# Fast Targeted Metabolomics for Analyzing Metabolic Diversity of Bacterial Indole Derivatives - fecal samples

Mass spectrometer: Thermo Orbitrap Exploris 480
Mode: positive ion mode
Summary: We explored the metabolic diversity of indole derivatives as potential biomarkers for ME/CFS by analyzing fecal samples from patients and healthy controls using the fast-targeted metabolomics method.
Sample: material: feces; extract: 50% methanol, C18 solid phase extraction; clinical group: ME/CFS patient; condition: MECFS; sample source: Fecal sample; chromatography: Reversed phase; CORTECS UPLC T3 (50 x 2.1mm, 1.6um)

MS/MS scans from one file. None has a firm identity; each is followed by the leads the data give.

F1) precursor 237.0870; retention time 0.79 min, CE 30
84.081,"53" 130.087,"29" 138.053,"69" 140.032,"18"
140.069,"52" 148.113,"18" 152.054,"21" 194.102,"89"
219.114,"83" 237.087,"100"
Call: Tentative composition C11H13N2O4+. A better scan would help confirm this.

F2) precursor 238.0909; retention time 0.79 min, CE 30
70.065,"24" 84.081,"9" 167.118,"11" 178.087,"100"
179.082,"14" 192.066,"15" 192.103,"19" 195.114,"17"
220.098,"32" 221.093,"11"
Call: Tentatively Formylkynurenine, NC(CC(=O)c1ccccc1NC=O)C(=O)O or a related isomer (C11H12N2O4, [M+H]+). What was isolated is the M+1 isotope of that ion. (p = 0.55)

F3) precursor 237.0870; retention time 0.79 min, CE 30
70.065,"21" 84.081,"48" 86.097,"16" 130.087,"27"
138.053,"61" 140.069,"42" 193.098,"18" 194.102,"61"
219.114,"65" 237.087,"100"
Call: Tentative composition C11H13N2O4+. A better scan would help confirm this.

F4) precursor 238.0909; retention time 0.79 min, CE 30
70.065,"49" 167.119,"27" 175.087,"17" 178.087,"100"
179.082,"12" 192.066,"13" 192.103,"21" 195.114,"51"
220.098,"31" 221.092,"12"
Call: Tentatively Formylkynurenine, NC(CC(=O)c1ccccc1NC=O)C(=O)O or a related isomer (C11H12N2O4, [M+H]+). What was isolated is the M+1 isotope of that ion. (p = 0.56)

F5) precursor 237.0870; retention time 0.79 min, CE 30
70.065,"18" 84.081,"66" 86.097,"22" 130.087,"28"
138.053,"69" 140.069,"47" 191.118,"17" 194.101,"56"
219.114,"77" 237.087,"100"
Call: Tentative composition C11H13N2O4+. A better scan would help confirm this.

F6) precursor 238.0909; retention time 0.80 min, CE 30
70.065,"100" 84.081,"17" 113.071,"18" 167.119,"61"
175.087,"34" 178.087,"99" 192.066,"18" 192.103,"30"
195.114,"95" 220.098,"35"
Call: Tentatively Formylkynurenine, NC(CC(=O)c1ccccc1NC=O)C(=O)O or a related isomer (C11H12N2O4, [M+H]+). What was isolated is the M+1 isotope of that ion. (p = 0.57)

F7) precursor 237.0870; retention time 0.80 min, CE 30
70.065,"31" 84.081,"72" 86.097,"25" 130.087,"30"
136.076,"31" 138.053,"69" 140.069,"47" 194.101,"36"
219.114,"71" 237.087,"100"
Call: Tentative composition C11H13N2O4+. A better scan would help confirm this.

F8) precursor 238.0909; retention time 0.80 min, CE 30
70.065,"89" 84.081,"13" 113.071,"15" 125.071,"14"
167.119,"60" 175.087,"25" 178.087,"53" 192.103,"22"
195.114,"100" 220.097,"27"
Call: Tentative composition C11H13N2O4+. What was isolated is the M+1 isotope of that ion. (p = 0.78)

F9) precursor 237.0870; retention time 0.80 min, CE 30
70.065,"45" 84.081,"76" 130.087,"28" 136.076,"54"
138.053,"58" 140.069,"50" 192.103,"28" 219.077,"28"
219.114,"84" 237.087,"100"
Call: Tentative composition C11H13N2O4+. A better scan would help confirm this.

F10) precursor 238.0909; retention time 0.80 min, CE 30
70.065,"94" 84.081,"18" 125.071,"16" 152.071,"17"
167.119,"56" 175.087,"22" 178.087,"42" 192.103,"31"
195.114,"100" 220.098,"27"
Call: Tentative composition C11H13N2O4+. What was isolated is the M+1 isotope of that ion. (p = 0.78)

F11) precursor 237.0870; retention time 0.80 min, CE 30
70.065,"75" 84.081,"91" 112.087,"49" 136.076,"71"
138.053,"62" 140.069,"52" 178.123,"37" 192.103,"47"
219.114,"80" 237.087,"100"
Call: Tentative composition C11H13N2O4+. A better scan would help confirm this.

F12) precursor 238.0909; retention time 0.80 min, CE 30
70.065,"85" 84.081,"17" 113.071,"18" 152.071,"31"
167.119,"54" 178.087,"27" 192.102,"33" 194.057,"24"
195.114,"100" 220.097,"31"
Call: Tentative composition C11H13N2O4+. What was isolated is the M+1 isotope of that ion.

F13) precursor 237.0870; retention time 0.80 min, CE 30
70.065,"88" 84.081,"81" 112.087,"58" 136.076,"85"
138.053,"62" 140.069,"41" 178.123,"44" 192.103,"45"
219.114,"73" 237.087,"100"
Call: Tentative composition C11H13N2O4+. A better scan would help confirm this.

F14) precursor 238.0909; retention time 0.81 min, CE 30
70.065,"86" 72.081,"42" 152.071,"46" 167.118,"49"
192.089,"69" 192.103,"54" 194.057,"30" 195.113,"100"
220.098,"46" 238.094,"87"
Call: Tentative composition C11H13N2O4+. What was isolated is the M+1 isotope of that ion.

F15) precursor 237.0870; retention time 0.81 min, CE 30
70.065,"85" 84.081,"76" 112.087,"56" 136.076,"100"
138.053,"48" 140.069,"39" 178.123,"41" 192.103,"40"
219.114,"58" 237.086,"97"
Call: Tentative composition C11H13N2O4+. A better scan would help confirm this.

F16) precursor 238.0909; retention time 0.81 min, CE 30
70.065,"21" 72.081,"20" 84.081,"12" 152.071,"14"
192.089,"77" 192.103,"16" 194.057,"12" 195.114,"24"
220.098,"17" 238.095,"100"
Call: Tentative composition C11H13N2O4+. What was isolated is the M+1 isotope of that ion.

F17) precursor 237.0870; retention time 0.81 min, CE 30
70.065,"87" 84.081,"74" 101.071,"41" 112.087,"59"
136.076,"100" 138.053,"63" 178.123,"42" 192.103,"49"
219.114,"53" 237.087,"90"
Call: Tentative composition C11H13N2O4+. A better scan would help confirm this.

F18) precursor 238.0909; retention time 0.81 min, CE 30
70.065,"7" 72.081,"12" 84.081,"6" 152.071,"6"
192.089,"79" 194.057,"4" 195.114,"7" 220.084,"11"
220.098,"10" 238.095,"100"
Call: Tentative composition C11H13N2O4+. What was isolated is the M+1 isotope of that ion.

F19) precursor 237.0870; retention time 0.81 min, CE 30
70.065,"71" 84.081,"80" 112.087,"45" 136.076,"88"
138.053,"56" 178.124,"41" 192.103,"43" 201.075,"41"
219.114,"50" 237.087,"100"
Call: Tentative composition C11H13N2O4+. A better scan would help confirm this.

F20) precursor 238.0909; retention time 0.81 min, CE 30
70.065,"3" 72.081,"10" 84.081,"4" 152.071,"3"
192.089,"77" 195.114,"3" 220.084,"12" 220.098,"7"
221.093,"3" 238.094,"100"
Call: Tentative composition C11H13N2O4+. What was isolated is the M+1 isotope of that ion.

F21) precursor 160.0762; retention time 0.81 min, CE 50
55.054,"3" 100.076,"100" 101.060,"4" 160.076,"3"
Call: The ion is C10H10NO+.

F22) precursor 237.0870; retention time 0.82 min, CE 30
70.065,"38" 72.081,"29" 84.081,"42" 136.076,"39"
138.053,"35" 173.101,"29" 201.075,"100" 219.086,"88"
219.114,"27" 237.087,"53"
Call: Tentative composition C11H13N2O4+. A better scan would help confirm this.

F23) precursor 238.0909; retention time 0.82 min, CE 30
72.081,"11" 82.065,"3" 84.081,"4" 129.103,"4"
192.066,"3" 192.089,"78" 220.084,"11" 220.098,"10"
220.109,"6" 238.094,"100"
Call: Tentative composition C11H13N2O4+. What was isolated is the M+1 isotope of that ion.

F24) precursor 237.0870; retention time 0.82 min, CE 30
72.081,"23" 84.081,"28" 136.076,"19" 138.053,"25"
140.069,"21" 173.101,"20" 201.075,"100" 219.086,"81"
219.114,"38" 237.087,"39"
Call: Tentative composition C11H13N2O4+. A better scan would help confirm this.

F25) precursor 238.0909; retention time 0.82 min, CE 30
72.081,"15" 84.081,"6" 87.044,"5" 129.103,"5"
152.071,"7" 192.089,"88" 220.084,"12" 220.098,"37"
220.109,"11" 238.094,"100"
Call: Tentative composition C11H13N2O4+. What was isolated is the M+1 isotope of that ion.

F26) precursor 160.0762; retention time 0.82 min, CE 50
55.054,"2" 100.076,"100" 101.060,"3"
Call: The ion is C10H10NO+.

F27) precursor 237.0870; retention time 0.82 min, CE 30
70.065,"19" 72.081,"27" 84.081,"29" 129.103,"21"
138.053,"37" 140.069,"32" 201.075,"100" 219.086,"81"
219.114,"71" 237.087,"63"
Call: Tentative composition C11H13N2O4+. A better scan would help confirm this.

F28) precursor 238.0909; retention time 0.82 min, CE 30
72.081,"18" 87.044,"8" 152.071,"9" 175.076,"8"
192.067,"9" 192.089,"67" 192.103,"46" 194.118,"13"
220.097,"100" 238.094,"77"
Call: Tentative composition C11H13N2O4+. What was isolated is the M+1 isotope of that ion.

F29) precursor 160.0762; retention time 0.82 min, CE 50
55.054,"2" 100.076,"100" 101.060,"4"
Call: The ion is C10H10NO+.

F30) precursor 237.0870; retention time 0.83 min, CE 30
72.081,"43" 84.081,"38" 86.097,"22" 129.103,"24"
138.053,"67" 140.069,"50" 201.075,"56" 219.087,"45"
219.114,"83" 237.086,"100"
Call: Tentative composition C11H13N2O4+. A better scan would help confirm this.

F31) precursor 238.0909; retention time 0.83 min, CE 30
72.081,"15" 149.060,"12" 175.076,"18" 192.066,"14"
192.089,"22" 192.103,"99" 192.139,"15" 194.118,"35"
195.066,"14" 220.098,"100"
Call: Tentative composition C11H13N2O4+. What was isolated is the M+1 isotope of that ion.

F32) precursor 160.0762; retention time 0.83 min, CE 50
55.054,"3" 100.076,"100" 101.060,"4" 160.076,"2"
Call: The ion is C10H10NO+.

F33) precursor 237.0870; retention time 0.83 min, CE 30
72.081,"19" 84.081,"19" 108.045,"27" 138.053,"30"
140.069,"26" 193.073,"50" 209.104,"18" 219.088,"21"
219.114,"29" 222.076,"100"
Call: Tentative composition C11H13N2O4+. A better scan would help confirm this.

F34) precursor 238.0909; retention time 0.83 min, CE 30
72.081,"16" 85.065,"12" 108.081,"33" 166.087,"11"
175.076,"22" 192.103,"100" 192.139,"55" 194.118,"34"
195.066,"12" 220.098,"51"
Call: Tentative composition C11H13N2O4+. What was isolated is the M+1 isotope of that ion.
